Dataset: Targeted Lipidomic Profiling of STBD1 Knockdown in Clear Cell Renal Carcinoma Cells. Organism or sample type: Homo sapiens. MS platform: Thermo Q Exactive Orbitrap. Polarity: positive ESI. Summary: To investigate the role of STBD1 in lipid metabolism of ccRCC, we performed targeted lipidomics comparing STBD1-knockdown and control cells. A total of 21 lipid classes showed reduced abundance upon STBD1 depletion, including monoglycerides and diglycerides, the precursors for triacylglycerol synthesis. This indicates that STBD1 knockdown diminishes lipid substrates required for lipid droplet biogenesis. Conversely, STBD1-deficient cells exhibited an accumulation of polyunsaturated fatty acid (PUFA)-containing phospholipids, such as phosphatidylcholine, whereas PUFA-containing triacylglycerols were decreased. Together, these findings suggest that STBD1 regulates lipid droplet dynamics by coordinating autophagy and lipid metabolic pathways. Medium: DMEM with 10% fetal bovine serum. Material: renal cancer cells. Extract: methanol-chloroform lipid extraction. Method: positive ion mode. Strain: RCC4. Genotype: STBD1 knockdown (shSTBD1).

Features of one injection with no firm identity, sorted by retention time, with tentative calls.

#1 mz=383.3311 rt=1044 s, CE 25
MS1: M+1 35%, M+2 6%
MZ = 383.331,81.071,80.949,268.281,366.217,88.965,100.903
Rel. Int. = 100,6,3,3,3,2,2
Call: Best ion formula, uncertain: C27H43O+. A better scan would help confirm this.

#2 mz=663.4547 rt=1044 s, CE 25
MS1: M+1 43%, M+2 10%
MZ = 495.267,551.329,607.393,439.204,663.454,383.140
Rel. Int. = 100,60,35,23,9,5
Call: [M+H]+ of C42H63O4P, probably Tris(2,4-di-tert-butylphenyl)phosphate, CC(C)(C)c1ccc(OP(=O)(Oc2ccc(C(C)(C)C)cc2C(C)(C)C)Oc2ccc(C(C)(C)C)cc2C(C)(C)C)c(C(C)(C)C)c1.

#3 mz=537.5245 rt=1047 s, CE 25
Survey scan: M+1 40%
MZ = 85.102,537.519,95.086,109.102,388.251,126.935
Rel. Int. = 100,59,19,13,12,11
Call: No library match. Formula candidates: C35H69O3+, score 0.87. If right, neutral C35H68O3, [M+H]+. If C35H69O3+: fragment formulas: 109.102 C8H13+, 95.086 C7H11+, 85.102 C6H13+.

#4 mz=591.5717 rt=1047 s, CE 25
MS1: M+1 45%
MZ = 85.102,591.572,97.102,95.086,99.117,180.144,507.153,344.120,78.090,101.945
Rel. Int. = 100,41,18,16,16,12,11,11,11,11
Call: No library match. Formula candidates: C39H75O3+, score 0.83. If C39H75O3+: assigned ions: 99.117 C7H15+, 97.102 C7H13+, 95.086 C7H11+, 85.102 C6H13+.

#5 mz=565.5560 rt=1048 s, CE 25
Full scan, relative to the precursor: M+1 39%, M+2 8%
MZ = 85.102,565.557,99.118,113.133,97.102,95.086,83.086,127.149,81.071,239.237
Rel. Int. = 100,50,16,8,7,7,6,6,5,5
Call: Best ion formula, uncertain: C37H73O3+. A better scan would help confirm this.
Annotated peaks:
- 565.557 precursor
- 127.149 C9H19+
- 113.133 C8H17+
- 99.118 C7H15+
- 97.102 C7H13+
- 95.086 C7H11+
- 85.102 C6H13+
- 83.086 C6H11+
- 81.071 C6H9+

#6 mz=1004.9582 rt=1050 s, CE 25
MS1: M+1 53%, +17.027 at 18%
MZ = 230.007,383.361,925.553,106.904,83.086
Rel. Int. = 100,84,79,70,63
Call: Best ion formula, uncertain: C64H126NO6+. Much of the strong signal is not assigned to this ion.

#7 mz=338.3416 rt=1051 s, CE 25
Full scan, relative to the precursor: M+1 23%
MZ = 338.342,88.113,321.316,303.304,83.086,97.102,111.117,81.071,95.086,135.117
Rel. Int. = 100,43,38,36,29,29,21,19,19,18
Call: Ion C22H44NO+, likely [M+H]+ of C22H43NO; structure open. Likely class: Fatty Acyls.
Annotated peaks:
- 338.342 precursor
- 321.316 C22H41O+ loss of NH3
- 135.117 C10H15+
- 111.117 C8H15+
- 97.102 C7H13+
- 95.086 C7H11+
- 88.113 C5H14N+
- 83.086 C6H11+
- 81.071 C6H9+

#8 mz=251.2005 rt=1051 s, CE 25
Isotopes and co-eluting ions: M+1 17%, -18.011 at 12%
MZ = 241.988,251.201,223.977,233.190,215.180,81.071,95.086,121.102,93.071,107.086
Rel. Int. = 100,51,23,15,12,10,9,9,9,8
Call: The ion is C16H27O2+.

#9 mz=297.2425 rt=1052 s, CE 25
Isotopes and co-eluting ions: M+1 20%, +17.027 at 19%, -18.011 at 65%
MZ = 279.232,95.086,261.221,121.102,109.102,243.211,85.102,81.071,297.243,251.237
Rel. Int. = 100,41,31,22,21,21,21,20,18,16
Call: The ion is C18H33O3+.
Annotated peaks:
- 297.243 precursor
- 251.237 C17H31O+ loss of CH2O2
- 121.102 C9H13+
- 109.102 C8H13+
- 95.086 C7H11+
- 85.102 C6H13+
- 81.071 C6H9+

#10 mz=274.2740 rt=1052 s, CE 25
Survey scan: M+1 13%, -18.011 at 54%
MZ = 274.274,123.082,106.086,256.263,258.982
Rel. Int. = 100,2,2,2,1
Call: The ion is C16H36NO2+.

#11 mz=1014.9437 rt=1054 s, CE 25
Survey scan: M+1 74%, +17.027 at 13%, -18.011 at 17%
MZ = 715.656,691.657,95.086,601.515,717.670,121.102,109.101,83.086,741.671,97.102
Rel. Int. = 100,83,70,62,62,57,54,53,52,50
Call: The ion is C65H124NO6+.

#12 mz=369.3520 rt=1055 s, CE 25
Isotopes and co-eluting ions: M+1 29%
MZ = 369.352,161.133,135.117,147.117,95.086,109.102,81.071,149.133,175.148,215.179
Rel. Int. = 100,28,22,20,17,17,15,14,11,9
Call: Tentatively 5-beta-cholestan-3-beta,6-beta-diol, CC(C)CCCC(C)C1CCC2C3CC(O)C4CC(O)CCC4(C)C3CCC12C or a related isomer (C27H48O2, [M+H-2H2O]+). Likely class: Steroids and steroid derivatives.
Possible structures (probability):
- Cholesterol, CC(C)CCCC(C)C1CCC2C3CC=C4CC(O)CCC4(C)C3CCC12C as [M+H-H2O]+, p=30%
- 5-beta-cholestan-3-beta,6-beta-diol, CC(C)CCCC(C)C1CCC2C3CC(O)C4CC(O)CCC4(C)C3CCC12C as [M+H-2H2O]+, p=5%
- not listed, p=65%
Annotated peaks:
- 369.352 precursor
- 161.133 C12H17+
- 149.133 C11H17+
- 147.117 C11H15+
- 135.117 C10H15+
- 109.102 C8H13+
- 95.086 C7H11+
- 81.071 C6H9+

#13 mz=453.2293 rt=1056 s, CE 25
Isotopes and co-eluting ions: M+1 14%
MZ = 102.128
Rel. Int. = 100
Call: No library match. No formula scored well. Small ions: 102.128 C6H16N+.

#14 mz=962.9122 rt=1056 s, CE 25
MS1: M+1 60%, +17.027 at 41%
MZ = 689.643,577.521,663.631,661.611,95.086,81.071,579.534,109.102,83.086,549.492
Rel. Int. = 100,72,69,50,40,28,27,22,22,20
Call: The ion is C61H120NO6+. Likely class: Glycerolipids.
Annotated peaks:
- 663.631 C43H83O4+
- 577.521 C37H69O4+
- 549.492 C35H65O4+
- 109.102 C8H13+
- 95.086 C7H11+
- 83.086 C6H11+
- 81.071 C6H9+

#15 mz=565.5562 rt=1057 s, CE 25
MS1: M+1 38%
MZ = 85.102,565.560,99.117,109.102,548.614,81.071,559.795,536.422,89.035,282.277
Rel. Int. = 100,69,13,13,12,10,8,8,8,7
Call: Best ion formula, uncertain: C37H73O3+. A better scan would help confirm this.
Annotated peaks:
- 565.560 precursor
- 109.102 C8H13+
- 99.117 C7H15+
- 85.102 C6H13+
- 81.071 C6H9+
